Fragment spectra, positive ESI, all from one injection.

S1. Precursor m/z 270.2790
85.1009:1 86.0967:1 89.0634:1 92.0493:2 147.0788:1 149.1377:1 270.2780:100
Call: Tentative composition C17H36NO+. It comes off at 7.6 min.

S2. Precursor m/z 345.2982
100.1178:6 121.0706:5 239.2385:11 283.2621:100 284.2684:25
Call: Tentatively 2-(2-hydroxyethoxy)ethyl hexadecanoate, CCCCCCCCCCCCCCCC(=O)OCCOCCO or a related isomer (C20H40O4, [M+H]+). Likely class: Fatty Acyls. A better scan would help confirm this. Estimated probability 0.60. It comes off at 7.7 min.
Peak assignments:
- 283.2621 = C18H35O2+ (C2H6O2 lost)
Chance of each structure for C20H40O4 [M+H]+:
- 2-(2-hydroxyethoxy)ethyl hexadecanoate, CCCCCCCCCCCCCCCC(=O)OCCOCCO (60%)
- none of these (40%)

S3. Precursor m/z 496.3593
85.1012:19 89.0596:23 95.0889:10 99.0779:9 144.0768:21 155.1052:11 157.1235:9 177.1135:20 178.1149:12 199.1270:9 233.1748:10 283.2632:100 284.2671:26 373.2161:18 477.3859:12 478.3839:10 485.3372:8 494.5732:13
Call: By mass alone: 89.0596 C4H9O2+, 85.1012 C6H13+. Often a marker: 89.0596 (polyethylene glycol unit); isomers are possible. Formula: undetermined. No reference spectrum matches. It comes off at 7.7 min.

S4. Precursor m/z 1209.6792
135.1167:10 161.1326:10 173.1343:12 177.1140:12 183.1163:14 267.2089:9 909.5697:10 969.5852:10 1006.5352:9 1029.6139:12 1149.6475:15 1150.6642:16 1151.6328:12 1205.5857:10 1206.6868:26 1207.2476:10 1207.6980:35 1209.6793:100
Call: Precursor loses C6H12O6 to 1029.6139. By mass alone: 161.1326 C12H17+, 135.1167 C10H15+. Formula: undetermined. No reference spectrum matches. It comes off at 7.8 min.

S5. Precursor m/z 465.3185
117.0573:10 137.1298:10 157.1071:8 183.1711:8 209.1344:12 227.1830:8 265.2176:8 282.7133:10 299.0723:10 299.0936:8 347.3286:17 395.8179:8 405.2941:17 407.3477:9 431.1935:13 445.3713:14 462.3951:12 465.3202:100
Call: Tentative composition C25H46NaO6+. A better scan would help confirm this. It comes off at 7.8 min.

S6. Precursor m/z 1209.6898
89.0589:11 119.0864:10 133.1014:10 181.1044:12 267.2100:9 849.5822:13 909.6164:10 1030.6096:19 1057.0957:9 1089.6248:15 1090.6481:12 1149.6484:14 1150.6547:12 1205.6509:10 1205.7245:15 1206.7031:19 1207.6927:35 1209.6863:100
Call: By mass alone: 89.0589 C4H9O2+. Often a marker: 89.0589 (polyethylene glycol unit); isomers are possible. Formula: undetermined. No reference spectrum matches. It comes off at 7.8 min.

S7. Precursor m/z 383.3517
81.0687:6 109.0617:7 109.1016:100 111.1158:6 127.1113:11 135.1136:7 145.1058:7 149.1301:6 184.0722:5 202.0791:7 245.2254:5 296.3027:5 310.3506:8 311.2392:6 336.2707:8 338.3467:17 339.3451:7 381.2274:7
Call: Likely formula C24H46O3 ([M+H]+, ion C24H47O3+). Estimated probability 0.76. It comes off at 7.8 min.
Peak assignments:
- 81.0687 = C6H9+
- 109.1016 = C8H13+
- 111.1158 = C8H15+
- 127.1113 = C8H15O+

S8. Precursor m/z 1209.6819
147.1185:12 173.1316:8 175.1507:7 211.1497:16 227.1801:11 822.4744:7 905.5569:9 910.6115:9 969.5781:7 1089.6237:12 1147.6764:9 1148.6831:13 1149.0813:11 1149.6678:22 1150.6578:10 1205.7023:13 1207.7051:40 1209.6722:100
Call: By mass alone: 173.1316 C13H17+. Formula: undetermined. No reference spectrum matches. It comes off at 7.8 min.

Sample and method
Organism: Homo sapiens
MS platform: maXis
Study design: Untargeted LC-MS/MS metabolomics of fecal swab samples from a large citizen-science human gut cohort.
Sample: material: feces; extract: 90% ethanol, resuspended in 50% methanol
Dataset: AmericanGut3K dataset
Keywords: Fecal
